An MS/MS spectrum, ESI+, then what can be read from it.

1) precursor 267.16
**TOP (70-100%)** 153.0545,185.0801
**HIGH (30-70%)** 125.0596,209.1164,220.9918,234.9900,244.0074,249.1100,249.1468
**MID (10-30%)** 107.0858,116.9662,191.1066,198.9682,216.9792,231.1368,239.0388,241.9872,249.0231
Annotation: Small ions: 153.0545 C8H9O3+, 125.0596 C7H9O2+, 107.0858 C8H11+. No confident formula. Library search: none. tR 86 s.

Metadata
The study covers: Homo sapiens, Felis catus
Mass spectrometer: qExactive
Preparation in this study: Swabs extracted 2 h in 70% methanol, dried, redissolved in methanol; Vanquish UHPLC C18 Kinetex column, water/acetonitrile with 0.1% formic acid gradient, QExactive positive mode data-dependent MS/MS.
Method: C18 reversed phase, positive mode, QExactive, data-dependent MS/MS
Extract: 70% methanol swab extract
Project: Fermentation Festival Samples GNPS
